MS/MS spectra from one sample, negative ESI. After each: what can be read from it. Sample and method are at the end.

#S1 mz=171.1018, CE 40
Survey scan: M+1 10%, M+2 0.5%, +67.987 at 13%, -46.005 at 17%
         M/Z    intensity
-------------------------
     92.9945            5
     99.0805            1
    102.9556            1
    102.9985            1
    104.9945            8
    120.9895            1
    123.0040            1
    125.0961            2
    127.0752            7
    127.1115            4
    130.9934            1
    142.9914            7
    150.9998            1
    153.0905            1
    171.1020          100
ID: Tentative composition C9H15O3-. Eluted at 5.9 min.

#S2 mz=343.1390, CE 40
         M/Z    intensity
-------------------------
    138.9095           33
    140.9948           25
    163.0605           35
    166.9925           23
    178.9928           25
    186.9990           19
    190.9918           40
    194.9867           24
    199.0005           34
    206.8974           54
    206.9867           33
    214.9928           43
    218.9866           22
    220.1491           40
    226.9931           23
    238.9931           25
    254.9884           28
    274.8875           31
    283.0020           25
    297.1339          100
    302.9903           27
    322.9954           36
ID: Ion formula C16H23O8-; adduct and structure open. Much of the strong signal is not assigned to this ion. The spectrum may be mixed. Eluted at 5.9 min.

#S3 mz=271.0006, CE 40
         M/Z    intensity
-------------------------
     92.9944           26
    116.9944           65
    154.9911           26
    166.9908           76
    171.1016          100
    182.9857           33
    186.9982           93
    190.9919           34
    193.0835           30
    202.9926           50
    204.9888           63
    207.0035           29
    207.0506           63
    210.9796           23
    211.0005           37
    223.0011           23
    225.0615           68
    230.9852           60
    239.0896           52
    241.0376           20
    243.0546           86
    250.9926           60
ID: Precursor loses HF to 250.9926. No formula scored well. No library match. The spectrum may be mixed. Eluted at 5.9 min.

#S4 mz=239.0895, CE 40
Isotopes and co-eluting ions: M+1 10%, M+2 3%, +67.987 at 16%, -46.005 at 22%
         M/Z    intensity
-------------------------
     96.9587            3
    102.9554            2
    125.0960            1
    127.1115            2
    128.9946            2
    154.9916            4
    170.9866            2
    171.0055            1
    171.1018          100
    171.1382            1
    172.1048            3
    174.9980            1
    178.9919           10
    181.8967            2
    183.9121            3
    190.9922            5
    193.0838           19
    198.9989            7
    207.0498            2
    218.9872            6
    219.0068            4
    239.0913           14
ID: Tentative composition C10H16NaO5-. This ion alone may not settle the call. Confidence 0.85. Eluted at 5.9 min.
Peak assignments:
171.1018 C9H15O3- (loss of CHNaO2)
193.0838 C9H14NaO3- (loss of CH2O2)
239.0913 precursor

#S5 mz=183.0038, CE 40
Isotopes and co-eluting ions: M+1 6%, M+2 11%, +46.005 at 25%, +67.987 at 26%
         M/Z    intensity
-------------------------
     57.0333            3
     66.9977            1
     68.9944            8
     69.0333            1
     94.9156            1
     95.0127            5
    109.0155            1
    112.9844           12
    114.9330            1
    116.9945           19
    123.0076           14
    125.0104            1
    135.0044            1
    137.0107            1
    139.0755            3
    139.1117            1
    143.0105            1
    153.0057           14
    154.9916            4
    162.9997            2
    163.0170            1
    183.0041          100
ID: [M-H]- of C6H4N2O5; a weak lead is 2,4-Dinitrophenol, O=[N+]([O-])c1ccc(O)c([N+](=O)[O-])c1 or something close to it. Eluted at 6.0 min.

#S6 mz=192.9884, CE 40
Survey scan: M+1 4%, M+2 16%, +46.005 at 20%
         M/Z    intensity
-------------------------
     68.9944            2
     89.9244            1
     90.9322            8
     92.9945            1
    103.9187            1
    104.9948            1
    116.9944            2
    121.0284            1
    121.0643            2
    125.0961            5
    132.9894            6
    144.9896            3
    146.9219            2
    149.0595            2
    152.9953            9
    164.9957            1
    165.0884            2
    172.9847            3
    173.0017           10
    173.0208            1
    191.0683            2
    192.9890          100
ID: Tentative composition C5F7-. This ion alone may not settle the call. Eluted at 5.9 min.

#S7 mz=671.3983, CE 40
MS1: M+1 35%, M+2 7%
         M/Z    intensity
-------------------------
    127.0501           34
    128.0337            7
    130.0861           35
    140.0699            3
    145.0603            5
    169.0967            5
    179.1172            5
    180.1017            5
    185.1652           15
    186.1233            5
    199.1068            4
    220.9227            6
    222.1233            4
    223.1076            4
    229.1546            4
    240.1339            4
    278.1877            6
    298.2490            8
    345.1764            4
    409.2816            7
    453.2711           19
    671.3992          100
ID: No formula scored well. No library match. Eluted at 5.9 min.

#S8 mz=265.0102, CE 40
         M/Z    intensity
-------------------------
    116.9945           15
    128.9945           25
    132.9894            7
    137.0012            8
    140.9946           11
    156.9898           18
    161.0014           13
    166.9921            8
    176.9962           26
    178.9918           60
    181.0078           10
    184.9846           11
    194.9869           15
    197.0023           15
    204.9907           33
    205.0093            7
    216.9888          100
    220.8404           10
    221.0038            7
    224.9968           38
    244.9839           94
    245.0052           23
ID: Tentative composition C8H4F7O2-. This ion alone may not settle the call. Confidence 0.85. The spectrum may be mixed. Eluted at 5.9 min.
Peak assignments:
116.9945 C5F3-
132.9894 C5F3O-
205.0093 C6H3F6O- (loss of C2HFO)
216.9888 C7F7- (loss of CH4O2)
221.0038 C6H3F6O2- (loss of C2HF)

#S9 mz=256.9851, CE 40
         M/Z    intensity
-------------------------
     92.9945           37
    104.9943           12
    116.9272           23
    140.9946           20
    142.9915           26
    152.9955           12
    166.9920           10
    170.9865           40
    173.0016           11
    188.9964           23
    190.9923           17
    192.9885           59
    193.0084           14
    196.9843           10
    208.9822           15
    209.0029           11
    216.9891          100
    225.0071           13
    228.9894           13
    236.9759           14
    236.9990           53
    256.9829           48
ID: No formula scored well. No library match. The spectrum may be mixed. Eluted at 5.9 min.

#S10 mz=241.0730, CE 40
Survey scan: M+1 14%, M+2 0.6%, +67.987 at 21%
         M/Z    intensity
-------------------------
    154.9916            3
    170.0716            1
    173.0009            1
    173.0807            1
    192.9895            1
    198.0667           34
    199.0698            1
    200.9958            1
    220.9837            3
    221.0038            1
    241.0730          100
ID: Likely lumichrome, Cc1cc2nc3[nH]c(=O)[nH]c(=O)c3nc2cc1C (C12H10N4O2, [M-H]-). Confidence 0.77. Eluted at 5.9 min.
Structure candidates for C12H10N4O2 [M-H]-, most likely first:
lumichrome, Cc1cc2nc3[nH]c(=O)[nH]c(=O)c3nc2cc1C 77%
8,9-dimethyl-1H-pyrimido[5,4-c]cinnoline-2,4-dione, Cc1cc2nnc3c(=O)[nH]c(=O)[nH]c3c2cc1C 3%
other 20%
Peak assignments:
198.0667 C11H8N3O- (loss of HNCO)
241.0730 precursor

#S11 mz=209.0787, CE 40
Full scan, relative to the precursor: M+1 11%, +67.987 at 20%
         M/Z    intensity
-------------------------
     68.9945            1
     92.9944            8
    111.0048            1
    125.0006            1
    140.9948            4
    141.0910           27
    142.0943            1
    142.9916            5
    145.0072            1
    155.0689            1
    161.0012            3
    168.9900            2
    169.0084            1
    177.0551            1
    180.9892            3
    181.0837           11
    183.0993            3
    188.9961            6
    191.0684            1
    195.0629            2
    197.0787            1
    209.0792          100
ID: Likely Azelaic acid, O=C(O)CCCCCCCC(=O)O (C9H16O4, [M+Na-2H]-). This ion alone may not settle the call. Confidence 0.85. Eluted at 5.9 min.
Peak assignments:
92.9944 C3H2NaO2-
111.0048 C3H4NaO3- (loss of C6H10O)
141.0910 C8H13O2- (*CCCCCCCC(=O)O)
181.0837 C8H14NaO3- (loss of CO)
195.0629 C8H12NaO4- (loss of CH2)
209.0792 precursor

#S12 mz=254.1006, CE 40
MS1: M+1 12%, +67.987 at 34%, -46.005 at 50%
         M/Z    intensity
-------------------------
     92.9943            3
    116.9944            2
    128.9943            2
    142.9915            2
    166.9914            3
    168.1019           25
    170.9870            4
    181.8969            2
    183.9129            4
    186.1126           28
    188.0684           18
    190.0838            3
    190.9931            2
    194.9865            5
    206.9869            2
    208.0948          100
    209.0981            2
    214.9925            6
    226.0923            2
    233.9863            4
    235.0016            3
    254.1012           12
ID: Tentative composition C10H17NNaO5-. This ion alone may not settle the call. Confidence 0.89. Eluted at 5.9 min.
Peak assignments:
168.1019 C9H14NO2- (loss of CH3NaO3)
186.1126 C9H16NO3- (loss of CHNaO2)
208.0948 C9H15NNaO3- (loss of CH2O2)
254.1012 precursor

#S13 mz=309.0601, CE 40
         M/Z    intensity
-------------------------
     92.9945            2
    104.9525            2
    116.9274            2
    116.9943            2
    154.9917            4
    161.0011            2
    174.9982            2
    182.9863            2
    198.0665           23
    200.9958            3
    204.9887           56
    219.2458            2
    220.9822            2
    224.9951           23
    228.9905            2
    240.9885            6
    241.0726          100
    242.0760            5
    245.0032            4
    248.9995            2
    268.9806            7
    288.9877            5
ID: [M-H+HCOONa]- of C12H10N4O2; a weak lead is lumichrome, Cc1cc2nc3[nH]c(=O)[nH]c(=O)c3nc2cc1C or something close to it. This ion alone may not settle the call. Confidence 0.51. The spectrum may be mixed. Eluted at 5.9 min.
Peak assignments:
198.0665 C11H8N3O-
241.0726 C12H9N4O2- (loss of CHNaO2)

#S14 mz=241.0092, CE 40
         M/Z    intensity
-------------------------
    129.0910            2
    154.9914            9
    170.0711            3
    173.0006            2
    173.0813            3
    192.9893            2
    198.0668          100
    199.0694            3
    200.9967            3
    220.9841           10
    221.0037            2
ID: Ion formula C6H4F7O2-; adduct and structure open. A better scan would help confirm this. The spectrum may be mixed. Eluted at 5.9 min.

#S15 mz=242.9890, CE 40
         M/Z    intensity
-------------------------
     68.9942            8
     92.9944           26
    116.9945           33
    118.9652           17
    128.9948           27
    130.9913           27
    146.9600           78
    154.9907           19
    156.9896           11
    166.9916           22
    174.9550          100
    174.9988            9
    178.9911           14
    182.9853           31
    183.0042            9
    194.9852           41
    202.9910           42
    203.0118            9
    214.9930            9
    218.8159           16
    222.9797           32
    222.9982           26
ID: Tentative composition C8H2F5O3-. The selected precursor is its M+2 isotope peak. The spectrum may be mixed. Eluted at 5.9 min.

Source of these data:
Sample origin: Edwardsiella tarda
Acquired on: Agilent 6470A
Strain: ATCC 15947
Time: 5 h
Medium: M9 minimal medium
Treatment: control (no arginine)
Material: Bacterial cells
This injection: sample source: Wild-type
Title: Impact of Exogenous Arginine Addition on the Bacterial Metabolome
